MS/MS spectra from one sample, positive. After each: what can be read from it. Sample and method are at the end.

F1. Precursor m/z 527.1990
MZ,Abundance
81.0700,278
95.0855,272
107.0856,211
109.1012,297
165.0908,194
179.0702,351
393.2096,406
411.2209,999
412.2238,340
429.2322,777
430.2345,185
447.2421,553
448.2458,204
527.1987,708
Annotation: Losses from the precursor: SO3 to 447.2421. Small ions: 109.1012 C8H13+, 107.0856 C8H11+, 95.0855 C7H11+, 81.0700 C6H9+. Candidate ion formulas, none certain: C23H35N4O6S2+ (92% of fragment height). RT 3.7 min.

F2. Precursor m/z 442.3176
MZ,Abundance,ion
81.0699,279,C6H9+
86.0965,375,
95.0855,319,C7H11+
109.1012,335,C8H13+
121.1026,426,
123.1168,560,C9H15+
126.0221,495,
141.1293,269,
335.2367,298,
353.2472,999,C24H33O2+ loss of H11NO4
371.2581,936,C24H35O3+ loss of H9NO3
372.2619,290,
389.2686,744,C24H37O4+ loss of 2 H2O + NH3
398.2354,643,
Annotation: Ion formula probably C24H44NO6+. Likely class: Steroids and steroid derivatives. RT 3.8 min.

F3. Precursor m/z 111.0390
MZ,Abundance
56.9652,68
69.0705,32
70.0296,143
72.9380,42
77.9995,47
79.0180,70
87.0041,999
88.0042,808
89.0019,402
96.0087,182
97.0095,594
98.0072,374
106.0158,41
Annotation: Unassigned. RT 3.8 min.

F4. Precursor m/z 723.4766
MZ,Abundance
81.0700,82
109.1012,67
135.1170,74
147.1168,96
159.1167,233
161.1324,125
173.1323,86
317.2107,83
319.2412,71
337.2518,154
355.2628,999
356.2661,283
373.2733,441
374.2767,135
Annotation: Small ions: 173.1323 C13H17+, 161.1324 C12H17+, 159.1167 C12H15+, 147.1168 C11H15+, 135.1170 C10H15+, 109.1012 C8H13+, 81.0700 C6H9+. RT 3.9 min.

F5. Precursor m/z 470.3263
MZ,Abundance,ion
81.0700,89,C6H9+
95.0855,79,C7H11+
107.0857,61,C8H11+
109.1013,69,C8H13+
119.0857,55,C9H11+
121.1012,64,C9H13+
133.1013,56,C10H13+
145.1015,51,C11H13+
147.1169,51,C11H15+
159.1169,68,C12H15+
180.1046,51,
355.2628,58,C24H35O2+ loss of C5H9NO2
431.2767,107,
470.3271,999,C29H44NO4+ (precursor)
Annotation: Ion formula C29H44NO4+; adduct and structure open. Another ion of the same compound would help confirm this. RT 4.2 min.

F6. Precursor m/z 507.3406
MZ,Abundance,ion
81.0700,277,C6H9+
95.0856,325,C7H11+
107.0855,251,C8H11+
109.1013,269,C8H13+
121.1027,245,
126.0221,277,
133.0609,999,C4H9N2O3+
135.1169,279,C10H15+
147.1169,287,C11H15+
321.2574,240,
339.2684,258,C24H35O+ loss of C4H12N2O5
355.2623,344,C24H35O2+ loss of C4H12N2O4
356.2663,301,
471.3219,367,C28H43N2O4+ loss of 2 H2O
Annotation: [M+H]+ of C28H46N2O6; a weak lead is Asn-UDCA, CC(CCC(=O)NC(CC(N)=O)C(=O)O)C1CCC2C3C(O)CC4CC(O)CCC4(C)C3CCC12C or something close to it. Likely class: Steroids and steroid derivatives. RT 4.2 min.

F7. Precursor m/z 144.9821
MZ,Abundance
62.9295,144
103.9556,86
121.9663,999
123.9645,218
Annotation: Reads as inorganic or metal-containing ion. RT 4.5 min.

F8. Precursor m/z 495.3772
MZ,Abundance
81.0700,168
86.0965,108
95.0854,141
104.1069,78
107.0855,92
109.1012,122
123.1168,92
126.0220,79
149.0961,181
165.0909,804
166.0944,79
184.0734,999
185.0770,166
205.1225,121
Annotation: Small ions: 123.1168 C9H15+, 109.1012 C8H13+, 107.0855 C8H11+, 104.1069 C5H14NO+, 95.0854 C7H11+, 86.0965 C5H12N+, 81.0700 C6H9+. RT 5.0 min.

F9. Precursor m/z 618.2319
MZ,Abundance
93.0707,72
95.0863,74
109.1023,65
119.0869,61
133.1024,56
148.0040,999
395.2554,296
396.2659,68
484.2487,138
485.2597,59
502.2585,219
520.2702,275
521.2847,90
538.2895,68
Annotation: Small ions: 109.1023 C8H13+, 95.0863 C7H11+, 93.0707 C7H9+. RT 5.3 min.

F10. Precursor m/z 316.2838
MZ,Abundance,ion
57.0703,535,C4H9+
69.0701,875,C5H9+
81.0699,898,C6H9+
83.0856,879,C6H11+
95.0854,845,C7H11+
97.1012,901,C7H13+
107.0867,521,C8H11+
109.1024,806,
121.1027,537,
133.1012,540,C10H13+ loss of C8H25NO3
147.1167,532,C11H15+ loss of C7H23NO3
149.0961,919,C10H13O+ loss of C8H25NO2
253.1941,572,
271.2052,999,
Annotation: Ion C18H38NO3+, likely [M+NH4]+ of C18H34O3; structure open. This scan alone may not settle the call. RT 5.4 min.
Chance of each structure for C18H34O3 [M+NH4]+: 0.30 FA 18:1+1O, CCCCCCCCC1OC1CCCCCCCC(=O)O; 0.07 10-Oxooctadecanoic acid, CCCCCCCCC(=O)CCCCCCCCC(=O)O; 0.63 not listed

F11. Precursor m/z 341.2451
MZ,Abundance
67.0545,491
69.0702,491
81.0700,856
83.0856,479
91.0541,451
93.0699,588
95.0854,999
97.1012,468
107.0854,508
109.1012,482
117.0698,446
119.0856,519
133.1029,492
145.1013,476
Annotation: Small ions: 145.1013 C11H13+, 119.0856 C9H11+, 117.0698 C9H9+, 109.1012 C8H13+, 107.0854 C8H11+, 97.1012 C7H13+, 95.0854 C7H11+, 93.0699 C7H9+, 91.0541 C7H7+, 83.0856 C6H11+, 81.0700 C6H9+, 69.0702 C5H9+, 67.0545 C5H7+. Often a marker: 91.0541 (benzyl or tropylium); isomers are possible. RT 5.5 min.

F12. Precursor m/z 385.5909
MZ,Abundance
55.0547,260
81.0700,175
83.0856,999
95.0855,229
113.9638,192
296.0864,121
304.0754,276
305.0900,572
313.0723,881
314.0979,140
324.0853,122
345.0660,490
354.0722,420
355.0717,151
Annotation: Small ions: 95.0855 C7H11+, 83.0856 C6H11+, 81.0700 C6H9+, 55.0547 C4H7+. RT 7.9 min.

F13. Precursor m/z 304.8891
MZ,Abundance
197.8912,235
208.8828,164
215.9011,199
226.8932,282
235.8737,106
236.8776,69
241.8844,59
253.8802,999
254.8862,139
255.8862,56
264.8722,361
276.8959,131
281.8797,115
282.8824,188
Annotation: Reads as inorganic or metal-containing ion. RT 8.0 min.

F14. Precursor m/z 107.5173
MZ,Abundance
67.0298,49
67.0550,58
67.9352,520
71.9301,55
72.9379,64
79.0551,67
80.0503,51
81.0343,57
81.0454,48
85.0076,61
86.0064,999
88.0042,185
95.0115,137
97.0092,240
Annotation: Not annotated. RT 8.4 min.

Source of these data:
Organism: Mus musculus
Acquired on: Q Exactive
Material: feces
Medium: high-fat diet
Time: age 13 weeks
Health: healthy
Treatment: air (control)
Method: RPLC positive mode Q Exactive
Genotype: Ldlr knockout
Title: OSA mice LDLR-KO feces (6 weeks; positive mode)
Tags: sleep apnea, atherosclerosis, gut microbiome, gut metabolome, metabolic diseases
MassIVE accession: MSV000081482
